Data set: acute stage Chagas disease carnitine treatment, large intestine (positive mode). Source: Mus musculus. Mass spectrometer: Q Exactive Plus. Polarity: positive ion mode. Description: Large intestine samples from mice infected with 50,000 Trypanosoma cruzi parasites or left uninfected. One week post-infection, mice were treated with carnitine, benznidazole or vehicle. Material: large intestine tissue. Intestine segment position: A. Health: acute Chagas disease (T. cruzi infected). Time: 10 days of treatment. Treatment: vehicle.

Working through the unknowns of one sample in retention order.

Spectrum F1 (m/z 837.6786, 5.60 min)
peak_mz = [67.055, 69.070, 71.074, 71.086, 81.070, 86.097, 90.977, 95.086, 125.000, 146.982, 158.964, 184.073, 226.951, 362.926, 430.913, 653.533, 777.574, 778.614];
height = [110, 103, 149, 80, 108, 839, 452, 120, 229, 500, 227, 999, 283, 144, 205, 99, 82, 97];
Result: By mass alone: 95.086 C7H11+, 86.097 C5H12N+, 81.070 C6H9+, 71.086 C5H11+, 69.070 C5H9+, 67.055 C5H7+.

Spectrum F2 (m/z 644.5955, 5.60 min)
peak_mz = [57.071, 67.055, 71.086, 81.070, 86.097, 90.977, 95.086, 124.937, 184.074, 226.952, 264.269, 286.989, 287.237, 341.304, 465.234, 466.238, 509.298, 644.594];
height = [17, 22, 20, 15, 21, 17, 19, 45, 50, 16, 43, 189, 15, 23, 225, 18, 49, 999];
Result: Tentative composition C40H79NNaO3+. Another ion of the same compound would help confirm this.

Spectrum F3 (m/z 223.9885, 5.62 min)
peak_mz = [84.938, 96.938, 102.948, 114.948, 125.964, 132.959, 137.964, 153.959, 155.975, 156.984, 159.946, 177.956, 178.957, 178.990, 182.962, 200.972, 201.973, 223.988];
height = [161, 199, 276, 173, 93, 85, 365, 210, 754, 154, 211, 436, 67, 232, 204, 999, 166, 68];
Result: Likely inorganic or metal-containing ion.

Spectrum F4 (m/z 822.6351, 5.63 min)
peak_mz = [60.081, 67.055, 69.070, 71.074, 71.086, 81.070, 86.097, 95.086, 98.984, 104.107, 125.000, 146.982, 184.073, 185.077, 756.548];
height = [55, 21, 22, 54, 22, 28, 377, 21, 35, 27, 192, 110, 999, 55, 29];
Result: Fragments: 184.073 C5H15NO4P+, 125.000 C2H6O4P+, 86.097 C5H12N+. Probably PC O-40:5, C48H88NO7P, as [M+H]+.

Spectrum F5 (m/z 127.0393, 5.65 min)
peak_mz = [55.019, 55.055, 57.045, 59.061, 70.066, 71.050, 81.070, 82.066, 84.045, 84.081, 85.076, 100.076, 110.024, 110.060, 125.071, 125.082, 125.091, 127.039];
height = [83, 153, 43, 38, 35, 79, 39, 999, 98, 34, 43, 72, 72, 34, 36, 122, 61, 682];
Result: Tentative composition C6H7O3+. Much of the strong signal is not assigned to this ion.

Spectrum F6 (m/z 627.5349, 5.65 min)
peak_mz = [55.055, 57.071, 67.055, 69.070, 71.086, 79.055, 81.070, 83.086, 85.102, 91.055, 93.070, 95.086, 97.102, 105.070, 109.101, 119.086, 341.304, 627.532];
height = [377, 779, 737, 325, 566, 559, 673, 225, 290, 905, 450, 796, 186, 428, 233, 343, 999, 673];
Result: Peaks explained: 341.304 C21H41O3+, 95.086 C7H11+, 91.055 C7H7+, 57.071 C4H9+. Tentative composition C41H71O4+.

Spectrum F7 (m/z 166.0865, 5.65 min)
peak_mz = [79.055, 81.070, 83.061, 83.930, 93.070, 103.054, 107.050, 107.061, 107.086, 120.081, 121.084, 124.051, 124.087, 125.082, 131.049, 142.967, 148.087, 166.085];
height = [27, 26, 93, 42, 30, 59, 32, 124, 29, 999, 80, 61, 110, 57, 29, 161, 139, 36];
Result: Assigned ions: 120.081 C8H10N+, 103.054 C8H7+. Likely Phenylalanine, NC(Cc1ccccc1)C(=O)O (C9H11NO2, [M+H]+). Likely class: Carboxylic acids and derivatives.
Structure candidates for C9H11NO2 [M+H]+, most likely first: Phenylalanine, NC(Cc1ccccc1)C(=O)O, p=0.86; none of these, p=0.14

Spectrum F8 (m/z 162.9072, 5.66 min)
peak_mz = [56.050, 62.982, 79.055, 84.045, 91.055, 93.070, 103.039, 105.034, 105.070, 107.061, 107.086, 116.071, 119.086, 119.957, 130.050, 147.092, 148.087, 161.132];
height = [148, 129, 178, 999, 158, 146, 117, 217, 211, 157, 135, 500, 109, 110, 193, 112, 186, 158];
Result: Unassigned.

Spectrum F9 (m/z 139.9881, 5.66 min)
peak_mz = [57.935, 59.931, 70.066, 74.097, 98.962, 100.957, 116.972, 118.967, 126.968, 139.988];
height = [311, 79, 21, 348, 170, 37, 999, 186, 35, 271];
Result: Likely inorganic or metal-containing ion.

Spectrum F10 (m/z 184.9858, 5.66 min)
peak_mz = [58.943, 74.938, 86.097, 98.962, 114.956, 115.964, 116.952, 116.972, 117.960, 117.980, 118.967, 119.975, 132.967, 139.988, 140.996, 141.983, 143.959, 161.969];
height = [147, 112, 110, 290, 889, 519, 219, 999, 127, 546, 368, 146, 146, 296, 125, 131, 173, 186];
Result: Likely inorganic or metal-containing ion.

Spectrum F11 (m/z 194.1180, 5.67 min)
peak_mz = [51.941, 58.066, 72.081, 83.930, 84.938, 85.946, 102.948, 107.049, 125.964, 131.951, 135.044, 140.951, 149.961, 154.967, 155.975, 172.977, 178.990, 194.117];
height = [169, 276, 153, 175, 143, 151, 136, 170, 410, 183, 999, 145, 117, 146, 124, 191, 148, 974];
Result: Assigned ions: 135.044 C8H7O2+, 58.066 C3H8N+. C11H16NO2+; most likely C11H15NO2 as [M+H]+. No structure assigned.

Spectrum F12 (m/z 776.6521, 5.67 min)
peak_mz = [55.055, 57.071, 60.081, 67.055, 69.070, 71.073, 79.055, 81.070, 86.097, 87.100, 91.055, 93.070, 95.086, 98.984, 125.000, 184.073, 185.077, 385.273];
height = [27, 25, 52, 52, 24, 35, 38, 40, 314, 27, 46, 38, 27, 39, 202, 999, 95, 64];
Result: Main product ions: 184.073 C5H15NO4P+, 125.000 C2H6O4P+, 86.097 C5H12N+. Probably PC O-36:0, C44H90NO7P, as [M+H]+.

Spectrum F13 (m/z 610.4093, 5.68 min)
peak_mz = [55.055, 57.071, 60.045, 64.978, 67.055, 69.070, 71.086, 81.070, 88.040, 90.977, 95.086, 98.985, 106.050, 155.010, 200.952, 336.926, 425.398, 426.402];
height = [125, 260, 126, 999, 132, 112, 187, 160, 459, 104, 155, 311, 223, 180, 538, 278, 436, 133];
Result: Assigned ions: 425.398 C27H53O3+, 98.985 H4O4P+, 88.040 C3H6NO2+, 57.071 C4H9+. Probably LPS 24:0, C30H60NO9P, as [M+H]+.

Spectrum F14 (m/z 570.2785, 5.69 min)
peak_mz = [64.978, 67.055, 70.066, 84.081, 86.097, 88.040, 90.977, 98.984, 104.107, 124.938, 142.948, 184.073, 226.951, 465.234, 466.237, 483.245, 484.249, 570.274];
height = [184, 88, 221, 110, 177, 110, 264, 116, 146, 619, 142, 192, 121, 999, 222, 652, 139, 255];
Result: By mass alone: 104.107 C5H14NO+, 88.040 C3H6NO2+, 86.097 C5H12N+, 84.081 C5H10N+, 70.066 C4H8N+, 67.055 C5H7+.

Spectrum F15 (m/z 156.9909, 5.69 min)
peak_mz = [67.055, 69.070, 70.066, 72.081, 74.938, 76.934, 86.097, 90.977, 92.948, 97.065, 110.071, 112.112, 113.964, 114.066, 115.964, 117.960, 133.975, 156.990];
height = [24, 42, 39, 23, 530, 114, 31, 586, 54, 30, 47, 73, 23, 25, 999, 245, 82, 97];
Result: Likely inorganic or metal-containing ion. A better scan would help confirm this.

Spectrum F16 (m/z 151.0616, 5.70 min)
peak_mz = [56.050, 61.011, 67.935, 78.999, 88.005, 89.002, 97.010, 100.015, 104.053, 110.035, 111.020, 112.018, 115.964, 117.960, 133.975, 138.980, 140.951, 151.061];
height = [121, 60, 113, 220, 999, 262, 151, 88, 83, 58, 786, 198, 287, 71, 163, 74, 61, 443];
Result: Tentative composition C6H7N4O+. A better scan would help confirm this.

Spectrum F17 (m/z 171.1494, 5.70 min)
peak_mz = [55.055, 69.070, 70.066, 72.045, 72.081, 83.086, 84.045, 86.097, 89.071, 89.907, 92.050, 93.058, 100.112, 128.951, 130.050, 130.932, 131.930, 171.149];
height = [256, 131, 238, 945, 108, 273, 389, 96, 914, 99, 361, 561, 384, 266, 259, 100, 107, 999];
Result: Assigned ions: 89.071 C3H9N2O+, 72.045 C3H6NO+. C9H19N2O+; most likely C9H18N2O as [M+H]+. No structure assigned.
Structure candidates for C9H18N2O [M+H]+, most likely first: 3-Cyclohexyl-1,1-dimethylurea, CN(C)C(=O)NC1CCCCC1, p=0.30; none of these, p=0.70

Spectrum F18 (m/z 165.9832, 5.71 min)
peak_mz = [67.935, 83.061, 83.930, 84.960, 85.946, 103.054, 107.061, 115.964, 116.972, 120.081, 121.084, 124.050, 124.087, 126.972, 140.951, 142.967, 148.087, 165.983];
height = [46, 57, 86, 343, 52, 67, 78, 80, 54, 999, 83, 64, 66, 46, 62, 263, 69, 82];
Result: Not annotated.

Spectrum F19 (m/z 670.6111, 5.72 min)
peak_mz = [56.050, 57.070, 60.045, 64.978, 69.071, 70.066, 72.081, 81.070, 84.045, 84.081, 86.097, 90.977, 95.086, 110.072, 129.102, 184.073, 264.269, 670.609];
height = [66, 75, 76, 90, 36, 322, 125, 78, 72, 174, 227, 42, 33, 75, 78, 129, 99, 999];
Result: Formula candidates: C39H80N3O5+ 0.12. By mass alone: 86.097 C5H12N+, 84.081 C5H10N+, 84.045 C4H6NO+, 81.070 C6H9+, 72.081 C4H10N+, 70.066 C4H8N+, 60.045 C2H6NO+, 57.070 C4H9+.

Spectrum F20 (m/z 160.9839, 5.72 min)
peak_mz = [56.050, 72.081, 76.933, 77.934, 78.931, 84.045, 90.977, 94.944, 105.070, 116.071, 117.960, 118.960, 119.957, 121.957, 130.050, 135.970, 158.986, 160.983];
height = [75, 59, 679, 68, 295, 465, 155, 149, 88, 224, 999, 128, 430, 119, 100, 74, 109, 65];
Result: Likely inorganic or metal-containing ion.

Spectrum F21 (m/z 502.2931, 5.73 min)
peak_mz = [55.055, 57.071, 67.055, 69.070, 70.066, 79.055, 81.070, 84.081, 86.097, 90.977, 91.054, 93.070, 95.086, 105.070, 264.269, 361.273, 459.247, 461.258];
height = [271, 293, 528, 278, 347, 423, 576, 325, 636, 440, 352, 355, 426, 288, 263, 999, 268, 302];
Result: Tentative composition C25H45NO7P+. A better scan would help confirm this.

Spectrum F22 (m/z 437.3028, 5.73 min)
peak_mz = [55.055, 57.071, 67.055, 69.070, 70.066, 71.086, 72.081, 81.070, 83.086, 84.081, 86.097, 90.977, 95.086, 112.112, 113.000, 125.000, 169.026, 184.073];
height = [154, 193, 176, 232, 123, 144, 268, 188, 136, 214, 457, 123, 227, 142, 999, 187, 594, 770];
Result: By mass alone: 95.086 C7H11+, 86.097 C5H12N+, 84.081 C5H10N+, 81.070 C6H9+, 72.081 C4H10N+, 69.070 C5H9+, 67.055 C5H7+, 57.071 C4H9+.

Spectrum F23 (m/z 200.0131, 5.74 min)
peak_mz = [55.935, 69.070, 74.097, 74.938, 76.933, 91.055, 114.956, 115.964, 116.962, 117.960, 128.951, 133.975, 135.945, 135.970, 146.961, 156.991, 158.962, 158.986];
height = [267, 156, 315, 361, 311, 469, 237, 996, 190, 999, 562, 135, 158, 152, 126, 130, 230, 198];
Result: Likely inorganic or metal-containing ion.

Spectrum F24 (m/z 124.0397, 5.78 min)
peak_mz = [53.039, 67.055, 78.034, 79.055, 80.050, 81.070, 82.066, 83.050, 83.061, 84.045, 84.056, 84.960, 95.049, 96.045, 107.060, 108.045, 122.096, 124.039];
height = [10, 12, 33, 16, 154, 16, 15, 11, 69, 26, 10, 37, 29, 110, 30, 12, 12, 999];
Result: Fragments: 96.045 C5H6NO+, 80.050 C5H6N+. [M+H]+ of C6H5NO2; a weak lead is nicotinic acid, O=C(O)c1cccnc1 or something close to it. Likely class: Pyridines and derivatives.
Structure candidates for C6H5NO2 [M+H]+, most likely first: nicotinic acid, O=C(O)c1cccnc1, p=0.45; 1,4-dihydrofuro[3,4-b]pyrrol-6-one, O=C1OCc2cc[nH]c21, p=0.07; none of these, p=0.48

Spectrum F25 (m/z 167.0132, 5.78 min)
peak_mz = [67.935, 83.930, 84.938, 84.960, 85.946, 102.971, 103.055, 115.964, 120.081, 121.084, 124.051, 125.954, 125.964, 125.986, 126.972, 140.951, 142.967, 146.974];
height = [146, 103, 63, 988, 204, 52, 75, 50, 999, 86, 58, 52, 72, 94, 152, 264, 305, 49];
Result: Likely inorganic or metal-containing ion.
